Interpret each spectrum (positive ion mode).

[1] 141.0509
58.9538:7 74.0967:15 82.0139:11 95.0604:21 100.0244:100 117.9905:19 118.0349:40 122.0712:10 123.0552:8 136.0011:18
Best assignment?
Probably not a sample metabolite as such: magnesium adduct ion, MgC4H9N2O2+. Confidence 0.52. Observed at 0.2 min.

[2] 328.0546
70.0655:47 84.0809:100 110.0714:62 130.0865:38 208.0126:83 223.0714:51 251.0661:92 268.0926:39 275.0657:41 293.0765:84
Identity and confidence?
Fragments with one fitting formula: 110.0714 C5H8N3+, 84.0809 C5H10N+, 70.0655 C4H8N+. Observed at 0.3 min.

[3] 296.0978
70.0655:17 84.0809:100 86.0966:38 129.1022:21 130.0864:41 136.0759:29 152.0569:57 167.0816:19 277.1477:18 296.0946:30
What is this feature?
Likely formula C10H17NO9 ([M+H]+, ion C10H18NO9+). Class: Carboxylic acids and derivatives. A better scan would help confirm this. Confidence 0.93. Observed at 0.3 min.
Chance of each structure for C10H17NO9 [M+H]+: O=C(O)CC(NCC1(O)OC(CO)C(O)C1O)C(=O)O: 10%; O=C(O)CC(NCC(=O)C(O)C(O)C(O)CO)C(=O)O: 5%; none of these: 85%
Assigned peaks: 70.0655: C4H8N+; 84.0809: C5H10N+; 86.0966: C5H12N+; 130.0864: C6H12NO2+; 136.0759: C8H10NO+; 296.0946: precursor

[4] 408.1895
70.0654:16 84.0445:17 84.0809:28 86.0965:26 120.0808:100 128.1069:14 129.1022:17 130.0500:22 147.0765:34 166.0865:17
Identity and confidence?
[M+H]+ of C18H25N5O6; probably Phe-Asn-Gln, NC(=O)CCC(NC(=O)C(CC(N)=O)NC(=O)C(N)Cc1ccccc1)C(=O)O or a near isomer. Class: Polypeptides. Confidence 0.73. Observed at 0.5 min.
Chance of each structure for C18H25N5O6 [M+H]+: Phe-Asn-Gln, NC(=O)CCC(NC(=O)C(CC(N)=O)NC(=O)C(N)Cc1ccccc1)C(=O)O: 73%; none of these: 27%
Assigned peaks: 70.0654: C4H8N+; 84.0445: C4H6NO+; 84.0809: C5H10N+; 86.0965: C5H12N+; 120.0808: C8H10N+; 128.1069: C7H14NO+; 129.1022: C6H13N2O+; 130.0500: C5H8NO3+; 147.0765: C5H11N2O3+; 166.0865: C9H12NO2+

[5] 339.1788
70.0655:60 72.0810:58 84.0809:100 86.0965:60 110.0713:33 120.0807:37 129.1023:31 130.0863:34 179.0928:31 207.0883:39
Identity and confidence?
Fragments with one fitting formula: 130.0863 C6H12NO2+, 129.1023 C6H13N2O+, 120.0807 C8H10N+, 110.0713 C5H8N3+, 86.0965 C5H12N+, 84.0809 C5H10N+, 72.0810 C4H10N+, 70.0655 C4H8N+. Observed at 0.5 min.

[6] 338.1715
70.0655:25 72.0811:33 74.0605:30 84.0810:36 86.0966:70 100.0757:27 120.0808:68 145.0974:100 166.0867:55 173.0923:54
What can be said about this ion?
[M+H]+ of C16H23N3O5; a weak lead is Thr-Ala-Phe, CC(NC(=O)C(N)C(C)O)C(=O)NC(Cc1ccccc1)C(=O)O or something close to it. Confidence 0.52. Observed at 1.5 min.
Chance of each structure for C16H23N3O5 [M+H]+: Thr-Ala-Phe, CC(NC(=O)C(N)C(C)O)C(=O)NC(Cc1ccccc1)C(=O)O: 27%; Ala-Thr-Phe, CC(N)C(=O)NC(C(=O)NC(Cc1ccccc1)C(=O)O)C(C)O: 5%; none of these: 68%
Assigned peaks: 70.0655: C4H8N+; 72.0811: C4H10N+; 74.0605: C3H8NO+; 84.0810: C5H10N+; 86.0966: C5H12N+; 100.0757: C5H10NO+; 120.0808: C8H10N+; 145.0974: C6H13N2O2+; 166.0867: C9H12NO2+; 173.0923: C7H13N2O3+

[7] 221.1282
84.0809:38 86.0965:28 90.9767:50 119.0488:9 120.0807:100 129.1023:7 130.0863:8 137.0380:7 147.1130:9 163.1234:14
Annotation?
Likely formula C12H16N2O2 ([M+H]+, ion C12H17N2O2+). Confidence 0.85. Observed at 1.6 min.
Assigned peaks: 84.0809: C5H10N+; 86.0965: C5H12N+; 119.0488: C8H7O+; 120.0807: C8H10N+; 129.1023: C6H13N2O+; 130.0863: C6H12NO2+; 163.1234: C10H15N2+

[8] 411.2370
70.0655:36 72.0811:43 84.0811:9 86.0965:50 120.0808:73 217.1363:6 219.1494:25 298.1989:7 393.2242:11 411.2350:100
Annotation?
Fragments with one fitting formula: 120.0808 C8H10N+, 86.0965 C5H12N+, 84.0811 C5H10N+, 72.0811 C4H10N+, 70.0655 C4H8N+. Observed at 3.3 min.
